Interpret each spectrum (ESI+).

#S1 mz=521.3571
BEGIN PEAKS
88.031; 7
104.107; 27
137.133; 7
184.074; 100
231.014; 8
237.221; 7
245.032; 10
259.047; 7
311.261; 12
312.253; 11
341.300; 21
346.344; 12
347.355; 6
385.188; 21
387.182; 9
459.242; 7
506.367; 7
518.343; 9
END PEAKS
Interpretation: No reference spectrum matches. No confident formula. Small ions: 137.133 C10H17+, 104.107 C5H14NO+. Retention 7.7 min.

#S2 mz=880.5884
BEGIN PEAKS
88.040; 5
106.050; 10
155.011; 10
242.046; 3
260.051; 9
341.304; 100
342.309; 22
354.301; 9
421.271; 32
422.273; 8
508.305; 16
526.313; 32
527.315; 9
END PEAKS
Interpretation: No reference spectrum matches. No confident formula. Small ions: 106.050 C3H8NO3+, 88.040 C3H6NO2+. Retention 7.8 min.

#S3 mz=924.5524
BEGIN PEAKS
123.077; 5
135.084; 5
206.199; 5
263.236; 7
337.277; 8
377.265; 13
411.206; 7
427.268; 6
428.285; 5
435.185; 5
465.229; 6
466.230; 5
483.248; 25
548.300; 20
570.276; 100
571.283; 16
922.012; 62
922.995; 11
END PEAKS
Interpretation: Ion formula probably C49H83NO13P+. Retention 7.9 min.
Peak assignments: 263.236: C18H31O+; 411.206: C25H32O3P+; 427.268: C23H39O7+; 428.285: C19H42NO9+; 483.248: C25H40O7P+; 548.300: C26H47NO9P+; 571.283: C25H48O12P+

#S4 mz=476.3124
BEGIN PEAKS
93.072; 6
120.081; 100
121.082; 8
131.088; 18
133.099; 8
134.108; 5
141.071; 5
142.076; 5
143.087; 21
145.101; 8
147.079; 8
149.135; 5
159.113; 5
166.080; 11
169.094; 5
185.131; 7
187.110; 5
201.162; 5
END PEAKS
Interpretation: Likely the lipid FA 22:6 amide of phenylalanine (C31H41NO3, [M+H]+). Retention 8.3 min.
Peak assignments: 120.081: C8H10N+; 145.101: C11H13+; 147.079: C10H11O+

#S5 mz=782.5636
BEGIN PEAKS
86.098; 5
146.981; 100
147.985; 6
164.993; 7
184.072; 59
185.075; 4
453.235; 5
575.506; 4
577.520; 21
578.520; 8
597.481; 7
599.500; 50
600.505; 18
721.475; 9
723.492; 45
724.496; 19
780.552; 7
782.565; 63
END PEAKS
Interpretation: Likely the lipid PC 34:1 (C42H82NO8P, [M+Na]+). Retention 8.8 min.
Peak assignments: 146.981: C2H5NaO4P+; 453.235: C22H39NaO6P+; 723.492: C39H73NaO8P+ (C3H9N lost); 782.565: precursor

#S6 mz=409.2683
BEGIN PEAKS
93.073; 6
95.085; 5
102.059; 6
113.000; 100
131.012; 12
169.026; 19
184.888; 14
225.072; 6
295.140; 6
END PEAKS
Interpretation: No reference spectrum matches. Ranked ion formulas (unconfirmed): C20H42O6P+ (score 0.41, explains 67%). Small ions: 95.085 C7H11+. Retention 9.3 min.

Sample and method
Organism or sample type: Mus musculus
MS platform: maXis 4G
Material: duodenum
Treatment: vehicle
Extract: methanol-water (7:3)
Study: Bile acids gavage experiment
Tags: bile acids, mice
MassIVE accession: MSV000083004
